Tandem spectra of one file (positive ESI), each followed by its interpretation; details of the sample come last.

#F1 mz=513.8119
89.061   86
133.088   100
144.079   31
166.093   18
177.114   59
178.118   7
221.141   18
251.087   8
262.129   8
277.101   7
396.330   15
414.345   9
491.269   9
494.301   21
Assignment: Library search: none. No confident formula. Low-mass fragments fit 89.061 C4H9O2+. Possible markers: 89.061 (polyethylene glycol unit). tR 4.4 min.

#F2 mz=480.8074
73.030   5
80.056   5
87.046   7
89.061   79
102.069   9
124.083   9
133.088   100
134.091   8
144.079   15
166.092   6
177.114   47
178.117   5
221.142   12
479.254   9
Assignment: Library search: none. No confident formula. Low-mass fragments fit 89.061 C4H9O2+, 87.046 C4H7O2+, 73.030 C3H5O2+. Possible markers: 89.061 (polyethylene glycol unit). tR 4.4 min.

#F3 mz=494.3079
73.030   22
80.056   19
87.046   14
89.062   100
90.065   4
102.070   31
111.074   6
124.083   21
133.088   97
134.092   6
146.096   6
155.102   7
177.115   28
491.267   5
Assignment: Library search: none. No confident formula. Low-mass fragments fit 89.062 C4H9O2+, 73.030 C3H5O2+. Possible markers: 89.062 (polyethylene glycol unit). tR 4.4 min.

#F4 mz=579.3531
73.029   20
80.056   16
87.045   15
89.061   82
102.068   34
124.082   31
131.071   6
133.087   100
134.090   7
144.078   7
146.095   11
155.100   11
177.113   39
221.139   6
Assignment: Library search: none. No confident formula. Low-mass fragments fit 89.061 C4H9O2+, 87.045 C4H7O2+, 73.029 C3H5O2+. Possible markers: 89.061 (polyethylene glycol unit). tR 4.9 min.

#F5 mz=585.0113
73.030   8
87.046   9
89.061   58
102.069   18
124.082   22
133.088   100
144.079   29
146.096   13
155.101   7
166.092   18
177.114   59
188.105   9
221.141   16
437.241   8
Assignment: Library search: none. No confident formula. Low-mass fragments fit 89.061 C4H9O2+, 87.046 C4H7O2+, 73.030 C3H5O2+. Possible markers: 89.061 (polyethylene glycol unit). tR 4.9 min.

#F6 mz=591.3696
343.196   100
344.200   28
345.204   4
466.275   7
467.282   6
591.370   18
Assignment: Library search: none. Candidate ion formulas, none certain: C34H55O6S+ (score 0.10, explains 100%). tR 4.7 min.

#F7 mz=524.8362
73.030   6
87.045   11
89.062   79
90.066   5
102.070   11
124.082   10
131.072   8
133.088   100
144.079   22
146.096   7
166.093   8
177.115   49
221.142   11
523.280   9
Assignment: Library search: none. No confident formula. Low-mass fragments fit 89.062 C4H9O2+, 87.045 C4H7O2+, 73.030 C3H5O2+. Possible markers: 89.062 (polyethylene glycol unit). tR 4.5 min.

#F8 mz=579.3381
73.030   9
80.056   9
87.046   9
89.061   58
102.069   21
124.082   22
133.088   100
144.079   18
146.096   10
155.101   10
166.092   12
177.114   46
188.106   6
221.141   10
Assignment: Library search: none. No confident formula. Low-mass fragments fit 89.061 C4H9O2+, 87.046 C4H7O2+, 73.030 C3H5O2+. Possible markers: 89.061 (polyethylene glycol unit). tR 4.9 min.

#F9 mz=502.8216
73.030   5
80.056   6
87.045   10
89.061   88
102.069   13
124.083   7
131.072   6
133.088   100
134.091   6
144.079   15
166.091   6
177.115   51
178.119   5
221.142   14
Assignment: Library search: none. No confident formula. Low-mass fragments fit 89.061 C4H9O2+, 87.045 C4H7O2+, 73.030 C3H5O2+. Possible markers: 89.061 (polyethylene glycol unit). tR 4.4 min.

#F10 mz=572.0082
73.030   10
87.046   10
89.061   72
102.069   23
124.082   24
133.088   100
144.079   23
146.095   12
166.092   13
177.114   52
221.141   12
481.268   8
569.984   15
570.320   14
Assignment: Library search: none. No confident formula. Low-mass fragments fit 89.061 C4H9O2+, 87.046 C4H7O2+, 73.030 C3H5O2+. Possible markers: 89.061 (polyethylene glycol unit). tR 4.9 min.

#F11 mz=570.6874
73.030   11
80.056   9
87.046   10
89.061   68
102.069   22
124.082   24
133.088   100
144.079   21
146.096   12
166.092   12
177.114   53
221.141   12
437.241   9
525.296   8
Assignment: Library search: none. No confident formula. Low-mass fragments fit 89.061 C4H9O2+, 87.046 C4H7O2+, 73.030 C3H5O2+. Possible markers: 89.061 (polyethylene glycol unit). tR 4.9 min.

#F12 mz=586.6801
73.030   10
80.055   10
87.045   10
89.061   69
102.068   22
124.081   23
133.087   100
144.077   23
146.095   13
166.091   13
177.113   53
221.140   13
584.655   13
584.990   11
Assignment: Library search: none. No confident formula. Low-mass fragments fit 89.061 C4H9O2+, 87.045 C4H7O2+, 73.030 C3H5O2+. Possible markers: 89.061 (polyethylene glycol unit). tR 4.9 min.

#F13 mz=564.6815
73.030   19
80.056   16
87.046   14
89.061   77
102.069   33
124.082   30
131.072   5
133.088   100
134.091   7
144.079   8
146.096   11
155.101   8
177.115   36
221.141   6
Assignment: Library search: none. No confident formula. Low-mass fragments fit 89.061 C4H9O2+, 87.046 C4H7O2+, 73.030 C3H5O2+. Possible markers: 89.061 (polyethylene glycol unit). tR 4.9 min.

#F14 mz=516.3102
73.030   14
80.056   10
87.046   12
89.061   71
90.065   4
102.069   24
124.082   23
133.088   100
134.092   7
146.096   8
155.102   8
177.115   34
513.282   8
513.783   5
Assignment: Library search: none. No confident formula. Low-mass fragments fit 89.061 C4H9O2+, 87.046 C4H7O2+, 73.030 C3H5O2+. Possible markers: 89.061 (polyethylene glycol unit). tR 4.4 min.

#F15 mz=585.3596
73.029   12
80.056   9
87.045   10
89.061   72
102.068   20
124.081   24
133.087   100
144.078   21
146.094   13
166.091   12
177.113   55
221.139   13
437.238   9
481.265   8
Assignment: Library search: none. No confident formula. Low-mass fragments fit 89.061 C4H9O2+, 87.045 C4H7O2+, 73.029 C3H5O2+. Possible markers: 89.061 (polyethylene glycol unit). tR 4.9 min.

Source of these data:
Organism: Homo sapiens
Mass spectrometer: maXis
Sample metadata: method: C18 RP-UHPLC, positive ESI, Bruker maXis Impact HD; material: feces (swab extract); extract: 90% ethanol, resuspended in 50% methanol
Study: feeding study
MassIVE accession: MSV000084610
